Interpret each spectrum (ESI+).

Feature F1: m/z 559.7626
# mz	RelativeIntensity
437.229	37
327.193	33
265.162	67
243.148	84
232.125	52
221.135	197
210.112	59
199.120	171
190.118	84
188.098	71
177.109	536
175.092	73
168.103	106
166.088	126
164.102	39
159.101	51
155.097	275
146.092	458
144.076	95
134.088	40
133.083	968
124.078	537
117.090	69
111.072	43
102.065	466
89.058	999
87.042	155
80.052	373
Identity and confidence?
Low-mass fragments fit 146.092 C5H12N3O2+, 102.065 C3H8N3O+. No confident formula. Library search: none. Retention time: 4.4 min.

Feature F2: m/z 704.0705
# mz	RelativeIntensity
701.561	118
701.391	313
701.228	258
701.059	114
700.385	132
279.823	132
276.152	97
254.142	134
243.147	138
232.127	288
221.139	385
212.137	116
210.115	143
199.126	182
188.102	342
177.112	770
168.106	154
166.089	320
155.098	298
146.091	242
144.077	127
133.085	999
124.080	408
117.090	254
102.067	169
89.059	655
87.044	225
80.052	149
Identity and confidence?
Low-mass fragments fit 89.059 C4H9O2+, 87.044 C4H7O2+. No confident formula. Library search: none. Retention time: 4.4 min.

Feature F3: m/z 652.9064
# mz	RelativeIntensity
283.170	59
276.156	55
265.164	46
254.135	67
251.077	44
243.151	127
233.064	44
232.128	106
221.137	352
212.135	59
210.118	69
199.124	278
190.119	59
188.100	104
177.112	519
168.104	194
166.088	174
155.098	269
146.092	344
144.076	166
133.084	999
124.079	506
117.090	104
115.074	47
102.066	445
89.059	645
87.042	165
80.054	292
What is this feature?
Low-mass fragments fit 146.092 C5H12N3O2+, 89.059 C4H9O2+. No confident formula. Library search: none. Retention time: 4.4 min.

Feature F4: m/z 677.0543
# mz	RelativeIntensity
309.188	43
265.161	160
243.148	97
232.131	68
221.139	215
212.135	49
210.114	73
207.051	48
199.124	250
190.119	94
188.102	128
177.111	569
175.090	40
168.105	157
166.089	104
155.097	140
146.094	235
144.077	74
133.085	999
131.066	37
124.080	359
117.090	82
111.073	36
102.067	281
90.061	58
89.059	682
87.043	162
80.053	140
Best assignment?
Low-mass fragments fit 89.059 C4H9O2+, 87.043 C4H7O2+. No confident formula. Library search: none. Retention time: 4.4 min.

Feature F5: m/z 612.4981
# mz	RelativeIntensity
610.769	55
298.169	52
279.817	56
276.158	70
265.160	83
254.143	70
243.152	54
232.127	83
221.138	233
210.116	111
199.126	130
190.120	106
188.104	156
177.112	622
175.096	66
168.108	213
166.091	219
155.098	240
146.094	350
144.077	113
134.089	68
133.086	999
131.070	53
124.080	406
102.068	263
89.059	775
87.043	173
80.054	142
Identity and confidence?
Low-mass fragments fit 89.059 C4H9O2+, 87.043 C4H7O2+. No confident formula. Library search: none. Retention time: 4.4 min.

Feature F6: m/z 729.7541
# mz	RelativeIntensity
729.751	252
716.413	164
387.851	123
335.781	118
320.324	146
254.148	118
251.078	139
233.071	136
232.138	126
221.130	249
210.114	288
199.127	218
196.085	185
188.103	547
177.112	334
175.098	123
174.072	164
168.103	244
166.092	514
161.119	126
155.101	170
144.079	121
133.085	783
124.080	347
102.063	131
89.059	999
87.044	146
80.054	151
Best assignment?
Low-mass fragments fit 89.059 C4H9O2+, 87.044 C4H7O2+. No confident formula. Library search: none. Retention time: 4.4 min.

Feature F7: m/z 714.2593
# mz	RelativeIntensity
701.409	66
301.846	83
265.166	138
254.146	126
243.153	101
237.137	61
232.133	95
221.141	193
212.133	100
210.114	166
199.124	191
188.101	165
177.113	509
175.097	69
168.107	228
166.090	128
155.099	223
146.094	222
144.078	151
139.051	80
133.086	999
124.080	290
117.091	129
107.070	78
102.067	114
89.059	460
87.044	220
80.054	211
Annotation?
Low-mass fragments fit 107.070 C4H11O3+, 89.059 C4H9O2+, 87.044 C4H7O2+. No confident formula. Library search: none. Retention time: 4.4 min.

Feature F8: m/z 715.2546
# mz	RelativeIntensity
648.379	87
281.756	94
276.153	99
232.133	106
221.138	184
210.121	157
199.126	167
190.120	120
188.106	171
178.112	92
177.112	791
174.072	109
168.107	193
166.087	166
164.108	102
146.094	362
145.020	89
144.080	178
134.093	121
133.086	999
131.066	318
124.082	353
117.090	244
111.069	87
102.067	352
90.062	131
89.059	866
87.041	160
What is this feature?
Low-mass fragments fit 164.108 C10H14NO+, 89.059 C4H9O2+. No confident formula. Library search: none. Retention time: 4.4 min.

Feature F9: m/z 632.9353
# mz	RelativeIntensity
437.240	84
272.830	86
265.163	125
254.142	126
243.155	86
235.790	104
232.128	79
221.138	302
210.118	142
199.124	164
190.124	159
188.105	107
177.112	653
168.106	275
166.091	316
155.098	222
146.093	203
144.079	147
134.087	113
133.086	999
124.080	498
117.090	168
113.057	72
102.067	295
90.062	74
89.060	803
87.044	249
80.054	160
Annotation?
Low-mass fragments fit 89.060 C4H9O2+, 87.044 C4H7O2+. No confident formula. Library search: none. Retention time: 4.4 min.

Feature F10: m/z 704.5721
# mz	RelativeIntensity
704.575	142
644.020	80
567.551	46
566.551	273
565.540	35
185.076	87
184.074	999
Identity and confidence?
A weak lead: SM 33:2;O2, C38H75N2O6P, [M+NH4]+. (p = 0.58). Retention time: 6.5 min.
Peaks:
  184.074: C5H15NO4P+
  704.575: precursor

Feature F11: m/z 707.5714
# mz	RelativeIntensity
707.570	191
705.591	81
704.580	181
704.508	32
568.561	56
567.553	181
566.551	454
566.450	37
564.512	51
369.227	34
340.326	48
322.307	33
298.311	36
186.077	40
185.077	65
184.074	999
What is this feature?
Ion formula probably C38H80N2O7P+. (p = 0.57). Retention time: 6.9 min.
Peaks:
  184.074: C5H15NO4P+
  564.512: C32H71NO4P+
  566.551: C36H72NO3+
  707.570: precursor

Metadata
Sample origin: Homo sapiens
Instrument: impact
Preparation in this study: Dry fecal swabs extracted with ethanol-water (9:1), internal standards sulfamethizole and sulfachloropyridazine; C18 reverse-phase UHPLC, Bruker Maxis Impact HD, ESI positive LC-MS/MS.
Run details: extract: ethanol-water (9:1); method: C18 reverse phase, ESI positive, Maxis Impact HD; material: feces; clinical group: healthy; time: day 6
Data set: Malawi Legume Study
